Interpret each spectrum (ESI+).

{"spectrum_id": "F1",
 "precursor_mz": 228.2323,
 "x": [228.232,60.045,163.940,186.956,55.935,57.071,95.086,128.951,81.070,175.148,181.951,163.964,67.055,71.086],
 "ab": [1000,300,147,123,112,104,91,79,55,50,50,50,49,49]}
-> C14H30NO+; most likely C14H29NO as [M+H]+. No structure assigned. RT 6.8 min.

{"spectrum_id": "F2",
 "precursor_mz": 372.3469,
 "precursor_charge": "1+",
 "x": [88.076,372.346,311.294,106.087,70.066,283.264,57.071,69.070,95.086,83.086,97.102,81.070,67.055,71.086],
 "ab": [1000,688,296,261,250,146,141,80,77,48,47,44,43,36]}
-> C22H46NO3+; most likely C22H45NO3 as [M+H]+. No structure assigned. Likely class: Fatty Acyls. Confidence 0.90. RT 6.9 min.
Ranked candidates for C22H45NO3 [M+H]+: N,N-bis(2-hydroxyethyl)octadecanamide, CCCCCCCCCCCCCCCCCC(=O)N(CCO)CCO 0.30; 2-(2-hydroxyethylamino)ethyl octadecanoate, CCCCCCCCCCCCCCCCCC(=O)OCCNCCO 0.07; something else 0.63
Annotated peaks: 57.071: C4H9+; 67.055: C5H7+; 69.070: C5H9+; 70.066: C4H8N+; 81.070: C6H9+; 83.086: C6H11+; 88.076: C4H10NO+; 95.086: C7H11+; 97.102: C7H13+; 106.087: C4H12NO2+; 283.264: C18H35O2+ (loss of C4H11NO); 311.294: C20H39O2+ (loss of C2H7NO); 372.346: C22H46NO3+ precursor

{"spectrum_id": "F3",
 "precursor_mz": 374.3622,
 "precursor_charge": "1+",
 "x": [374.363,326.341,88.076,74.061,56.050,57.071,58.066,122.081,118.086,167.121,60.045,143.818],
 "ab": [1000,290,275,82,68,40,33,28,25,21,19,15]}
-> Tentatively N,N-bis(2-hydroxyethyl)octadecan-1-amine oxide, CCCCCCCCCCCCCCCCCC[N+]([O-])(CCO)CCO or a related isomer (C22H47NO3, [M+H]+). Confidence 0.58. RT 6.8 min.
Ranked candidates for C22H47NO3 [M+H]+: N,N-bis(2-hydroxyethyl)octadecan-1-amine oxide, CCCCCCCCCCCCCCCCCC[N+]([O-])(CCO)CCO 0.58; something else 0.42
Annotated peaks: 56.050: C3H6N+; 57.071: C4H9+; 58.066: C3H8N+; 60.045: C2H6NO+; 74.061: C3H8NO+; 88.076: C4H10NO+; 118.086: C5H12NO2+; 122.081: C4H12NO3+; 326.341: C21H44NO+ (loss of CH4O2); 374.363: C22H48NO3+ precursor

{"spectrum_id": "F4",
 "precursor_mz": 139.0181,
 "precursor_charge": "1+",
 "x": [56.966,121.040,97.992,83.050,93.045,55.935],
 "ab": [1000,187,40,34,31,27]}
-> Probably not a sample metabolite as such: calcium adduct ion, CaC4H7N2O+. A better scan would help confirm this. Confidence 0.90. RT 6.6 min.

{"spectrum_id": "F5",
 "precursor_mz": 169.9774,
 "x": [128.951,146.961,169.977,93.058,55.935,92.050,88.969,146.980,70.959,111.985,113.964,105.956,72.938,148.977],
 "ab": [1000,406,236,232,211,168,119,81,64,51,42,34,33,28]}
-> Likely inorganic or metal-containing ion. Confidence 0.80. RT 6.8 min.

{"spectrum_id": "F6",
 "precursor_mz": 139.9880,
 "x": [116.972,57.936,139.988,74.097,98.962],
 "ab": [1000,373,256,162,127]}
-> Likely inorganic or metal-containing ion. A better scan would help confirm this. Confidence 0.78. RT 6.8 min.

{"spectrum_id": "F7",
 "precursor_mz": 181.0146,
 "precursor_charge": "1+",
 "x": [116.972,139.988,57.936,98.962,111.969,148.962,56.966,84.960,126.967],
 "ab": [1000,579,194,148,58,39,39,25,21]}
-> Likely inorganic or metal-containing ion. Confidence 0.80. RT 6.7 min.

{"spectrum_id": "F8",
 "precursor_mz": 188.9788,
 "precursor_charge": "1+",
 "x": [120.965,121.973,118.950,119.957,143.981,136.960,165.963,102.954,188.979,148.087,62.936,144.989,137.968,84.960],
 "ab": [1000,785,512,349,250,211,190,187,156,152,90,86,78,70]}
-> Likely inorganic or metal-containing ion. Confidence 0.80. RT 6.7 min.

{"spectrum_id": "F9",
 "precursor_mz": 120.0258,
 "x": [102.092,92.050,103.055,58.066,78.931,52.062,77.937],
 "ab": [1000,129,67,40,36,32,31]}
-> No formula scored well. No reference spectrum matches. RT 6.6 min.

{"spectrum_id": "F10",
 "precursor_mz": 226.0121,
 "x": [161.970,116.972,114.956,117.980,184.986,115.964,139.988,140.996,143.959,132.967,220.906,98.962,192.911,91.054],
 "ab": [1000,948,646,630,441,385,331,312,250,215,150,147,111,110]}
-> Likely inorganic or metal-containing ion. Confidence 0.80. RT 6.7 min.

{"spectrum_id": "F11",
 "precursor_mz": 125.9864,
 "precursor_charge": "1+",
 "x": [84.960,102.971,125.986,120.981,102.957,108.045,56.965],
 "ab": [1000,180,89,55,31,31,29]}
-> Probably not a sample metabolite as such: calcium adduct ion, CaC3H4NO2+. Confidence 0.65. RT 6.8 min.

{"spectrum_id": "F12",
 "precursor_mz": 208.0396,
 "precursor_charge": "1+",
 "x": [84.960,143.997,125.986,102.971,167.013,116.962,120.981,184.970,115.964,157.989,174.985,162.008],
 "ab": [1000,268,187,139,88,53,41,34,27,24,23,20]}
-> Probably not a sample metabolite as such: calcium adduct ion, CaC7H10N3O2+. Confidence 0.80. RT 6.7 min.

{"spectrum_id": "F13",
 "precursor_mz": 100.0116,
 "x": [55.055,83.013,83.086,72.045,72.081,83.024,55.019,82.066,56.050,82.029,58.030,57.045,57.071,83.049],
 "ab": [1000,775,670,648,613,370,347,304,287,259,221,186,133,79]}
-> No formula scored well. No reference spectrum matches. RT 6.7 min.

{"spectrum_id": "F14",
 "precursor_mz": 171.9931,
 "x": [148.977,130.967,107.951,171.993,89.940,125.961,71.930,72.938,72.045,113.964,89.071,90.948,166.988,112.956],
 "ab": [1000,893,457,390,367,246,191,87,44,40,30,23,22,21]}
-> Likely inorganic or metal-containing ion. Confidence 0.80. RT 6.9 min.

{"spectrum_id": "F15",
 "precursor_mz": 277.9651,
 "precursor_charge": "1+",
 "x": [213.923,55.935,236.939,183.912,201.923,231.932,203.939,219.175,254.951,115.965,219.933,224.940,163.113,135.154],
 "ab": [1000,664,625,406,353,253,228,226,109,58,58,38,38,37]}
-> Likely inorganic or metal-containing ion. Confidence 0.80. RT 6.9 min.

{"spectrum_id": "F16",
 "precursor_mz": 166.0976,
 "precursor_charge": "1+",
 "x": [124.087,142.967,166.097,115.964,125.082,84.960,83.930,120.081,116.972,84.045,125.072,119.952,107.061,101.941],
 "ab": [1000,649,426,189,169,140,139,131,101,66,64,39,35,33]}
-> Best ion formula, uncertain: C8H12N3O+. RT 6.6 min.

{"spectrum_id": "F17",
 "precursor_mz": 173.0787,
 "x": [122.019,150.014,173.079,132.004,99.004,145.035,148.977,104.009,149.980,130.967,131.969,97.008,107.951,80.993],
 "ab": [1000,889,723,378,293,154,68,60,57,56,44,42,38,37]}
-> Composition C6H14NaO4+; not identified further. This ion alone may not settle the call. Much of the strong signal is not assigned to this ion. RT 6.8 min.

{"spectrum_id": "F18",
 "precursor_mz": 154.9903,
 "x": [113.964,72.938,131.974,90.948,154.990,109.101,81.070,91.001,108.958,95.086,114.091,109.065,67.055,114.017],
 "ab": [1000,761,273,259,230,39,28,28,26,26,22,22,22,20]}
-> Likely inorganic or metal-containing ion. Confidence 0.80. RT 6.8 min.

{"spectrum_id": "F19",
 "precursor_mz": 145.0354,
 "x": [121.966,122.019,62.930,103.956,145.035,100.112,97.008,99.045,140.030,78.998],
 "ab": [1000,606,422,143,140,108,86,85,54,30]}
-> No formula scored well. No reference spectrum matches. RT 6.9 min.

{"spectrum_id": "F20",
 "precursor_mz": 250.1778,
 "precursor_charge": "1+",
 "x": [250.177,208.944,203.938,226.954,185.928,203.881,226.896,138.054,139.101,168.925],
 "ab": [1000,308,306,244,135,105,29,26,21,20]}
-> Likely inorganic or metal-containing ion. Confidence 0.80. RT 7.0 min.

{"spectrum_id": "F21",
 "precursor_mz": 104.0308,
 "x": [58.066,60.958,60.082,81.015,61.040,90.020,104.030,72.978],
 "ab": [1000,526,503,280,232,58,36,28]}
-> No formula scored well. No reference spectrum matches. RT 6.9 min.

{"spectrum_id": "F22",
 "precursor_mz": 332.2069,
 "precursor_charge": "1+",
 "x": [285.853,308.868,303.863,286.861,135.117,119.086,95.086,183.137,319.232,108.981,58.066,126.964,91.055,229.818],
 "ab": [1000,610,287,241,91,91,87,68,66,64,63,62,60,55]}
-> Best ion formula, uncertain: C16H30NO6+. This spectrum alone may not be enough to confirm it. Much of the strong signal is not assigned to this ion. RT 6.6 min.

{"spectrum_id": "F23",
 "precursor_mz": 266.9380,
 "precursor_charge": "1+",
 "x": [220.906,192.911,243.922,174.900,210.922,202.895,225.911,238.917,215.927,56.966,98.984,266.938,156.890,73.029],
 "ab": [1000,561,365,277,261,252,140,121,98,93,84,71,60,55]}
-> Likely inorganic or metal-containing ion. Confidence 0.80. RT 6.9 min.

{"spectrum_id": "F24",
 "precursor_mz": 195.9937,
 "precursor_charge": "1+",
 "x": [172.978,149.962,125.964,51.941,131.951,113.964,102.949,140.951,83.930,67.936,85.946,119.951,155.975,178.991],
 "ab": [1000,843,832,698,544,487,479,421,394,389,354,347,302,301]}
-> Likely inorganic or metal-containing ion. Confidence 0.80. RT 6.8 min.

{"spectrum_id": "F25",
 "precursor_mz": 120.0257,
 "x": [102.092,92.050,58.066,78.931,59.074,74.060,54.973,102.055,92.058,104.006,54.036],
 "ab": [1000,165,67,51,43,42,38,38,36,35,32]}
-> No formula scored well. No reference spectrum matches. RT 7.0 min.

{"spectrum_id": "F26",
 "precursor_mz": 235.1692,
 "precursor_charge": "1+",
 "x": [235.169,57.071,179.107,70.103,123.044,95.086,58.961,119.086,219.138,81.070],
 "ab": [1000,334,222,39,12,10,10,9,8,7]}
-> Likely 3,5-Ditert-butyl-4-hydroxybenzaldehyde, CC(C)(C)c1cc(C=O)cc(C(C)(C)C)c1O (C15H22O2, [M+H]+). Confidence 0.87. RT 6.8 min.
Ranked candidates for C15H22O2 [M+H]+: 3,5-Ditert-butyl-4-hydroxybenzaldehyde, CC(C)(C)c1cc(C=O)cc(C(C)(C)C)c1O 0.87; 3,5-Di-tert-butylsalicylaldehyde, CC(C)(C)c1cc(C=O)c(O)c(C(C)(C)C)c1 0.06; something else 0.07
Annotated peaks: 57.071: C4H9+ (piece *C(C)(C)C); 179.107: C11H15O2+ (piece *c1cc(C=O)cc(C(C)(C)C)c1O); 235.169: C15H23O2+ precursor

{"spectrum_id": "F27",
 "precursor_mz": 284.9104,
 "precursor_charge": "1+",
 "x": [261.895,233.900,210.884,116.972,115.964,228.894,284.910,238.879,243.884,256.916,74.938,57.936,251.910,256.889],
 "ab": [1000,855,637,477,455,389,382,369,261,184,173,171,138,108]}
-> Likely inorganic or metal-containing ion. Confidence 0.80. RT 7.0 min.

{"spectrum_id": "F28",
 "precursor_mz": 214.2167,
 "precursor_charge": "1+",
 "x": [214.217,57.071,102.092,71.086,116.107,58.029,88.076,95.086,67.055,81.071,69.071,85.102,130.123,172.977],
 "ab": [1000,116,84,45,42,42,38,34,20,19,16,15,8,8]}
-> Tentatively N-methyldodecanamide, CCCCCCCCCCCC(=O)NC or a related isomer (C13H27NO, [M+H]+). Likely class: Fatty Acyls. Confidence 0.53. RT 6.7 min.
Ranked candidates for C13H27NO [M+H]+: N-methyldodecanamide, CCCCCCCCCCCC(=O)NC 0.53; Tridecanamide, CCCCCCCCCCCCC(N)=O 0.09; something else 0.38
Annotated peaks: 57.071: C4H9+; 58.029: C2H4NO+; 67.055: C5H7+; 69.071: C5H9+; 71.086: C5H11+; 81.071: C6H9+; 85.102: C6H13+; 88.076: C4H10NO+; 95.086: C7H11+; 102.092: C5H12NO+; 116.107: C6H14NO+ (loss of C7H14); 130.123: C7H16NO+ (loss of C6H12); 214.217: C13H28NO+ precursor

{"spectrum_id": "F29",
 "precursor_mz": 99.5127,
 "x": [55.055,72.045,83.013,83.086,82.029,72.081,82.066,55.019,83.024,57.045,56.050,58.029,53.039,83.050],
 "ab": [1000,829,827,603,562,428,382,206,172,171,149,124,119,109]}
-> No formula scored well. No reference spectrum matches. RT 6.8 min.

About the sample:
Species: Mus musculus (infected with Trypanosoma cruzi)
Acquired on: Q Exactive
Preparation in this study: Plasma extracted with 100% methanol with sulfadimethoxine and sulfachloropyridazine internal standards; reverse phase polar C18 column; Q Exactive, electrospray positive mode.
Method: polar C18, positive mode, Q Exactive
Material: blood plasma
Latitude and longitude as deposited: 35.19 N, 97.44 W
Extract: methanol (100%)
Dataset: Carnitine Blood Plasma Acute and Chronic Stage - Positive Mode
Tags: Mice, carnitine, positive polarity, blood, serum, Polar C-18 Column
